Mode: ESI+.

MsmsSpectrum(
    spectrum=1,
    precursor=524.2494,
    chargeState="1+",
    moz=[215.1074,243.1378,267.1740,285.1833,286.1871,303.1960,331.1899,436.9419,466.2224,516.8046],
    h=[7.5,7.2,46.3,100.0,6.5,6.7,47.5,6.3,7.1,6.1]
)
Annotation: Ion C26H38NO10+, likely [M+NH4]+ of C26H34O10; structure open. RT 293 s.

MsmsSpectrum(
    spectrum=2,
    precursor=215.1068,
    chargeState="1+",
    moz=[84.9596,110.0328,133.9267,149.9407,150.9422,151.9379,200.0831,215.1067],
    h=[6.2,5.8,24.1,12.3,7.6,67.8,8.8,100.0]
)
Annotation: Ion formula probably C14H15O2+. Possibly formed in the source. Some main peaks are unassigned, so the spectrum may be mixed. RT 292 s.

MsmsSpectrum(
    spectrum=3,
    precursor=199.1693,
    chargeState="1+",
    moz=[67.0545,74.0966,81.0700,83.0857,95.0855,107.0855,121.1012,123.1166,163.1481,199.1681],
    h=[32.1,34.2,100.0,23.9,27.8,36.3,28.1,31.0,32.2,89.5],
    label=["C5H7+","","C6H9+","C6H11+","C7H11+","C8H11+","C9H13+","C9H15+","C12H19+","C12H23O2+ (precursor)"]
)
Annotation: Ion C12H23O2+, likely [M+H]+ of C12H22O2; structure open. Confidence 0.88. RT 292 s.

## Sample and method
Organism or sample type: Homo sapiens
Acquired on: Q Exactive
Study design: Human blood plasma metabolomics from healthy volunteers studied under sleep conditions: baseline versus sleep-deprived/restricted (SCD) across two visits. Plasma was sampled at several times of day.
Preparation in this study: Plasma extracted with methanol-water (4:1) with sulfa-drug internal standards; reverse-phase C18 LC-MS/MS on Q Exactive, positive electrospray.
Material: blood plasma
Extract: methanol-water (4:1)
Method: C18 positive mode Q Exactive
Sampling clock time: 11:15
Clinical group: sleep deprivation
Time: Visit2
Title: ONR Primary - Human-Plasma
